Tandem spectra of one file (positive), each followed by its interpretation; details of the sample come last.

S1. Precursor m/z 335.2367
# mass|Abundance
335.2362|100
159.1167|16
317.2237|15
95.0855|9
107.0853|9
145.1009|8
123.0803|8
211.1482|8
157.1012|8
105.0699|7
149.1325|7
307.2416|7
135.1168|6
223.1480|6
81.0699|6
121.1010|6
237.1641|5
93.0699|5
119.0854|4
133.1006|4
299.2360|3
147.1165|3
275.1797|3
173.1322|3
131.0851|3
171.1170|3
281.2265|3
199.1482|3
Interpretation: Tentative composition C24H31O+. This scan alone may not settle the call. Confidence 0.86. Eluted at 4.9 min.
Peak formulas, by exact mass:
  335.2362 C24H31O+ precursor
  307.2416 C23H31+ (CO lost)
  281.2265 C21H29+ (C3H2O lost)
  275.1797 C21H23+ (C3H8O lost)
  237.1641 C18H21+ (C6H10O lost)
  223.1480 C17H19+ (C7H12O lost)
  211.1482 C16H19+ (C8H12O lost)
  199.1482 C15H19+ (C9H12O lost)
  173.1322 C13H17+ (C11H14O lost)
  171.1170 C13H15+ (C11H16O lost)
  159.1167 C12H15+ (C12H16O lost)
  157.1012 C12H13+ (C12H18O lost)
  149.1325 C11H17+ (C13H14O lost)
  147.1165 C11H15+ (C13H16O lost)
  145.1009 C11H13+ (C13H18O lost)
  135.1168 C10H15+
  133.1006 C10H13+
  131.0851 C10H11+
  123.0803 C8H11O+
  121.1010 C9H13+
  119.0854 C9H11+
  107.0853 C8H11+
  105.0699 C8H9+
  95.0855 C7H11+
  93.0699 C7H9+
  81.0699 C6H9+

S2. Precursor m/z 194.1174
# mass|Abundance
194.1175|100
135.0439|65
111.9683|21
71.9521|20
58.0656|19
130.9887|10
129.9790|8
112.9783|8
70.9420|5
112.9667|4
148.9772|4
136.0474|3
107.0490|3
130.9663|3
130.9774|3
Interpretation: Ion C11H16NO2+, likely [M]+ of C11H16NO2; structure open. Confidence 0.81. Eluted at 5.0 min.
Candidates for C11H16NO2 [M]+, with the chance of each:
  (4-carboxyphenyl)methyl-trimethylazanium, C[N+](C)(C)Cc1ccc(C(=O)O)cc1 (0.48)
  (3-carboxyphenyl)methyl-trimethylazanium, C[N+](C)(C)Cc1cccc(C(=O)O)c1 (0.03)
  not listed (0.49)
Peak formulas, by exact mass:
  194.1175 C11H16NO2+ precursor
  135.0439 C8H7O2+ (C3H9N lost)
  107.0490 C7H7O+ (C4H9NO lost)
  58.0656 C3H8N+ (C8H8O2 lost)

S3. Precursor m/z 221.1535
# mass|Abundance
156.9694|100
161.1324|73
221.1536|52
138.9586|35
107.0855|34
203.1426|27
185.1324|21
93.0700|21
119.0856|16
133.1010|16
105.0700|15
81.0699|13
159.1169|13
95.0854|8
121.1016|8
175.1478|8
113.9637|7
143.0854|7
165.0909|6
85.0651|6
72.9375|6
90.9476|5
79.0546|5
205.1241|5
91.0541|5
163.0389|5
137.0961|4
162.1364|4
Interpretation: Ion C14H21O2+, likely [M+H]+ of C14H20O2; structure open. Confidence 0.89. Eluted at 5.0 min.
Candidates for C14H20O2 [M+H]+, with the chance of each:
  C=C1CCCC2(C)CC3OC(=O)CC3CC12 (0.10)
  not listed (0.90)
Peak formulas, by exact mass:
  221.1536 C14H21O2+ precursor
  203.1426 C14H19O+ (H2O lost)
  185.1324 C14H17+ (2 H2O lost)
  175.1478 C13H19+ (CH2O2 lost)
  165.0909 C10H13O2+ (C4H8 lost)
  161.1324 C12H17+ (C2H4O2 lost)
  159.1169 C12H15+ (C2H6O2 lost)
  143.0854 C11H11+ (C3H10O2 lost)
  137.0961 C9H13O+ (C5H8O lost)
  133.1010 C10H13+ (C4H8O2 lost)
  121.1016 C9H13+ (C5H8O2 lost)
  119.0856 C9H11+ (C5H10O2 lost)
  107.0855 C8H11+ (C6H10O2 lost)
  105.0700 C8H9+ (C6H12O2 lost)
  95.0854 C7H11+ (C7H10O2 lost)
  93.0700 C7H9+ (C7H12O2 lost)
  91.0541 C7H7+ (C7H14O2 lost)
  85.0651 C5H9O+ (C9H12O lost)
  81.0699 C6H9+ (C8H12O2 lost)
  79.0546 C6H7+ (C8H14O2 lost)

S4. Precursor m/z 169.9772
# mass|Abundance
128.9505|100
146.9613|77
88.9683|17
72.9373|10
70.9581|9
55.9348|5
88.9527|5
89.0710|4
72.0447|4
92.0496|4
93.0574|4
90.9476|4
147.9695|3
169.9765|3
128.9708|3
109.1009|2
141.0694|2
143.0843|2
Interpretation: Reads as inorganic or metal-containing ion. Confidence 0.80. Eluted at 4.5 min.

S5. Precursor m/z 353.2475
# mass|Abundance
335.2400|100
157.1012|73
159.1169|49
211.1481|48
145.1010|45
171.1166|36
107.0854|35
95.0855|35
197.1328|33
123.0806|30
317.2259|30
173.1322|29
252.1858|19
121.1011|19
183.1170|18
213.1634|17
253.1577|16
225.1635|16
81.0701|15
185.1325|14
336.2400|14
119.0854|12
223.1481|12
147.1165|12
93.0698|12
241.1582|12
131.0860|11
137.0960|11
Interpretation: Ion formula C24H33O2+; adduct and structure open. Class: Steroids and steroid derivatives. Confidence 0.99. Eluted at 4.9 min.
Peak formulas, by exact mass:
  317.2259 C24H29+ (2 H2O lost)
  253.1577 C18H21O+ (C6H12O lost)
  241.1582 C17H21O+ (C7H12O lost)
  225.1635 C17H21+ (C7H12O2 lost)
  223.1481 C17H19+ (C7H14O2 lost)
  213.1634 C16H21+ (C8H12O2 lost)
  211.1481 C16H19+ (C8H14O2 lost)
  197.1328 C15H17+ (C9H16O2 lost)
  185.1325 C14H17+ (C10H16O2 lost)
  183.1170 C14H15+ (C10H18O2 lost)
  173.1322 C13H17+ (C11H16O2 lost)
  171.1166 C13H15+ (C11H18O2 lost)
  159.1169 C12H15+ (C12H18O2 lost)
  157.1012 C12H13+ (C12H20O2 lost)
  147.1165 C11H15+
  145.1010 C11H13+
  137.0960 C9H13O+
  131.0860 C10H11+
  123.0806 C8H11O+
  121.1011 C9H13+
  119.0854 C9H11+
  107.0854 C8H11+
  95.0855 C7H11+
  93.0698 C7H9+
  81.0701 C6H9+

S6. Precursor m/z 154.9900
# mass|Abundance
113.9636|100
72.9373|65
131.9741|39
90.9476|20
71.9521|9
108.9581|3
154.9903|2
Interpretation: Reads as inorganic or metal-containing ion. Confidence 0.80. Eluted at 4.5 min.

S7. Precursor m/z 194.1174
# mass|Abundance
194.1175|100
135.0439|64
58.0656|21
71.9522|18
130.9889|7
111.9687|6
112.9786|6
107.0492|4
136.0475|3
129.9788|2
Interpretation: Ion C11H16NO2+, likely [M]+ of C11H16NO2; structure open. Confidence 0.81. Eluted at 4.3 min.
Candidates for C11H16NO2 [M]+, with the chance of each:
  (4-carboxyphenyl)methyl-trimethylazanium, C[N+](C)(C)Cc1ccc(C(=O)O)cc1 (0.48)
  (3-carboxyphenyl)methyl-trimethylazanium, C[N+](C)(C)Cc1cccc(C(=O)O)c1 (0.03)
  not listed (0.49)
Peak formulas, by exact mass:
  194.1175 C11H16NO2+ precursor
  135.0439 C8H7O2+ (C3H9N lost)
  107.0492 C7H7O+ (C4H9NO lost)
  58.0656 C3H8N+ (C8H8O2 lost)

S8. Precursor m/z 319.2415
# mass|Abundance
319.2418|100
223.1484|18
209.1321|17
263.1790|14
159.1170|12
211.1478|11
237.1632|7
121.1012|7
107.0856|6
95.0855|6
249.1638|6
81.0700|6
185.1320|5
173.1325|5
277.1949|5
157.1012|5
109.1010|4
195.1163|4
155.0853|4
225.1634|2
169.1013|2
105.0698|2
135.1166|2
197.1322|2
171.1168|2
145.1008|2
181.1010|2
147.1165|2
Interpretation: Tentative composition C24H31+. This scan alone may not settle the call. Confidence 0.69. Eluted at 4.5 min.
Peak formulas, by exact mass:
  319.2418 C24H31+ precursor
  277.1949 C21H25+ (C3H6 lost)
  263.1790 C20H23+ (C4H8 lost)
  249.1638 C19H21+ (C5H10 lost)
  237.1632 C18H21+ (C6H10 lost)
  225.1634 C17H21+ (C7H10 lost)
  223.1484 C17H19+ (C7H12 lost)
  211.1478 C16H19+ (C8H12 lost)
  209.1321 C16H17+ (C8H14 lost)
  197.1322 C15H17+ (C9H14 lost)
  195.1163 C15H15+ (C9H16 lost)
  185.1320 C14H17+ (C10H14 lost)
  181.1010 C14H13+ (C10H18 lost)
  173.1325 C13H17+ (C11H14 lost)
  171.1168 C13H15+ (C11H16 lost)
  169.1013 C13H13+ (C11H18 lost)
  159.1170 C12H15+ (C12H16 lost)
  157.1012 C12H13+ (C12H18 lost)
  155.0853 C12H11+ (C12H20 lost)
  147.1165 C11H15+ (C13H16 lost)
  145.1008 C11H13+ (C13H18 lost)
  135.1166 C10H15+ (C14H16 lost)
  121.1012 C9H13+ (C15H18 lost)
  109.1010 C8H13+
  107.0856 C8H11+
  105.0698 C8H9+
  95.0855 C7H11+
  81.0700 C6H9+

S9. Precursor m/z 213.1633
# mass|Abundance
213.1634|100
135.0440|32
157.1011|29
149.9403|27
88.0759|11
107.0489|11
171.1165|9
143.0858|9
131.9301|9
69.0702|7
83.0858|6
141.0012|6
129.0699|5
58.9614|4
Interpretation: Ion formula C16H21+; adduct and structure open. Eluted at 4.7 min.

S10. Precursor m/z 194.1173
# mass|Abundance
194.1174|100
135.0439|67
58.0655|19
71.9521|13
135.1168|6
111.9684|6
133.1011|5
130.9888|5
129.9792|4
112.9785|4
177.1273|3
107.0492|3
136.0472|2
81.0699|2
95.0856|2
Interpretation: Ion C11H16NO2+, likely [M]+ of C11H16NO2; structure open. Confidence 0.79. Eluted at 4.5 min.
Candidates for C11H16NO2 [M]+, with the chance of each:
  (4-carboxyphenyl)methyl-trimethylazanium, C[N+](C)(C)Cc1ccc(C(=O)O)cc1 (0.48)
  (3-carboxyphenyl)methyl-trimethylazanium, C[N+](C)(C)Cc1cccc(C(=O)O)c1 (0.03)
  not listed (0.49)
Peak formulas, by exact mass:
  194.1174 C11H16NO2+ precursor
  135.1168 C10H15+ (CHNO2 lost)
  135.0439 C8H7O2+ (C3H9N lost)
  133.1011 C10H13+ (CH3NO2 lost)
  107.0492 C7H7O+ (C4H9NO lost)
  58.0655 C3H8N+ (C8H8O2 lost)

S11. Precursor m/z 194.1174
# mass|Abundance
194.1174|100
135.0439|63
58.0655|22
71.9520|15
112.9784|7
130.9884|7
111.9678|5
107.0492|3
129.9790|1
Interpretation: Ion C11H16NO2+, likely [M]+ of C11H16NO2; structure open. Confidence 0.81. Eluted at 4.1 min.
Candidates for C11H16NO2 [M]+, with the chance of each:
  (4-carboxyphenyl)methyl-trimethylazanium, C[N+](C)(C)Cc1ccc(C(=O)O)cc1 (0.48)
  (3-carboxyphenyl)methyl-trimethylazanium, C[N+](C)(C)Cc1cccc(C(=O)O)c1 (0.03)
  not listed (0.49)
Peak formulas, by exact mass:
  194.1174 C11H16NO2+ precursor
  135.0439 C8H7O2+ (C3H9N lost)
  107.0492 C7H7O+ (C4H9NO lost)
  58.0655 C3H8N+ (C8H8O2 lost)

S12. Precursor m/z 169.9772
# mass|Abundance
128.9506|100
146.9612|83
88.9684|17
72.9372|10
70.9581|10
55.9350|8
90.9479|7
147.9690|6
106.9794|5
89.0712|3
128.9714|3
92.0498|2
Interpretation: Reads as inorganic or metal-containing ion. Confidence 0.80. Eluted at 4.8 min.

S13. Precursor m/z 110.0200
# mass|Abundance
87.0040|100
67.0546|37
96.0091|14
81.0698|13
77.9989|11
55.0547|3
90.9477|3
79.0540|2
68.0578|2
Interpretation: Likely magnesium adduct ion: MgC2H4N3O+. This scan alone may not settle the call. Confidence 0.90. Eluted at 4.5 min.

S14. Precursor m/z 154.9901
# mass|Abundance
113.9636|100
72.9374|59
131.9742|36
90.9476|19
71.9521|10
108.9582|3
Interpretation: Reads as inorganic or metal-containing ion. Confidence 0.80. Eluted at 4.3 min.

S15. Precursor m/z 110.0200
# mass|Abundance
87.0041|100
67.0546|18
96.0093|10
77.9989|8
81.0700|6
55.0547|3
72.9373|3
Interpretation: Likely magnesium adduct ion: MgC2H4N3O+. This scan alone may not settle the call. Confidence 0.90. Eluted at 4.9 min.

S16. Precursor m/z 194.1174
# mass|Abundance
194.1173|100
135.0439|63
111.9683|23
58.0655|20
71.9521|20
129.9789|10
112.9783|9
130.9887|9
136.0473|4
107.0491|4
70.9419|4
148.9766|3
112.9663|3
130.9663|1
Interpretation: Ion C11H16NO2+, likely [M]+ of C11H16NO2; structure open. Confidence 0.81. Eluted at 4.9 min.
Candidates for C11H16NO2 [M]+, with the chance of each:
  (4-carboxyphenyl)methyl-trimethylazanium, C[N+](C)(C)Cc1ccc(C(=O)O)cc1 (0.48)
  (3-carboxyphenyl)methyl-trimethylazanium, C[N+](C)(C)Cc1cccc(C(=O)O)c1 (0.03)
  not listed (0.49)
Peak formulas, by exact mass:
  194.1173 C11H16NO2+ precursor
  135.0439 C8H7O2+ (C3H9N lost)
  107.0491 C7H7O+ (C4H9NO lost)
  58.0655 C3H8N+ (C8H8O2 lost)

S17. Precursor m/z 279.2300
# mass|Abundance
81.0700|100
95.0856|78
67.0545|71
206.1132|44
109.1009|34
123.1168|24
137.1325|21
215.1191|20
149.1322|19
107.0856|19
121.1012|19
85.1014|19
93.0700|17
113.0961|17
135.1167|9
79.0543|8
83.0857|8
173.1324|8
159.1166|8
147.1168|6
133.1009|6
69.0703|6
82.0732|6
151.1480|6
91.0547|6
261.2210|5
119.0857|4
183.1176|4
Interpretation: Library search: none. No confident formula. By mass alone: 151.1480 C11H19+, 149.1322 C11H17+, 147.1168 C11H15+, 137.1325 C10H17+, 135.1167 C10H15+, 133.1009 C10H13+, 123.1168 C9H15+, 121.1012 C9H13+, 113.0961 C7H13O+, 109.1009 C8H13+, 107.0856 C8H11+, 95.0856 C7H11+, 93.0700 C7H9+, 85.1014 C6H13+, 83.0857 C6H11+, 81.0700 C6H9+, 79.0543 C6H7+, 69.0703 C5H9+, 67.0545 C5H7+. Eluted at 4.5 min.

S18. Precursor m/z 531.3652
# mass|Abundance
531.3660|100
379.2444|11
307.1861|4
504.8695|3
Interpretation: Tentative composition C30H52NaO6+. Confidence 0.90. Eluted at 5.2 min.
Peak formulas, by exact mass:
  531.3660 C30H52NaO6+ precursor
  379.2444 C20H36NaO5+ (C10H16O lost)

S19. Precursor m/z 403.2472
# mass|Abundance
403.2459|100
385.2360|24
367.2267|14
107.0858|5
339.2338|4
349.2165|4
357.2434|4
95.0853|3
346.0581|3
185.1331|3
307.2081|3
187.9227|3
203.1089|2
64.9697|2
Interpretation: Likely Gamabufotalin, CC12CCC(O)CC1CCC1C2C(O)CC2(C)C(c3ccc(=O)oc3)CCC12O or a close isomer (C24H34O5, [M+H]+). Class: Steroids and steroid derivatives. Confidence 0.73. Eluted at 4.1 min.
Candidates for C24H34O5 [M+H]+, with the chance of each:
  Gamabufotalin, CC12CCC(O)CC1CCC1C2C(O)CC2(C)C(c3ccc(=O)oc3)CCC12O (0.25)
  Telocinobufagin, CC12CCC(O)CC1(O)CCC1C2CCC2(C)C(c3ccc(=O)oc3)CCC12O (0.21)
  Bufogenin B, CC12CCC(O)CC1CCC1C2CCC2(C)C(c3ccc(=O)oc3)C(O)CC12O (0.08)
  Dehydrocholic acid, CC(CCC(=O)O)C1CCC2C3C(=O)CC4CC(=O)CCC4(C)C3CC(=O)C12C (0.08)
  12alpha-hydroxybufalin, CC12CCC(O)CC1CCC1C2CC(O)C2(C)C(c3ccc(=O)oc3)CCC12O (0.06)
  not listed (0.32)
Peak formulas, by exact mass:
  403.2459 C24H35O5+ precursor
  385.2360 C24H33O4+ (H2O lost)
  367.2267 C24H31O3+ (2 H2O lost)
  357.2434 C23H33O3+ (CH2O2 lost)
  349.2165 C24H29O2+ (3 H2O lost)
  185.1331 C14H17+
  107.0858 C8H11+
  95.0853 C7H11+

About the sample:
Organism: Rattus
Acquired on: Q Exactive
Preparation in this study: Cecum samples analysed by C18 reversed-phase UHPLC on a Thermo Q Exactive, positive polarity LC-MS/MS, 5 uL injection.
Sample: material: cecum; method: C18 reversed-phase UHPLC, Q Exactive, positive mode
Data set: SEED - Rat Cecum
Keywords: SEED, CMI, rat, cecum
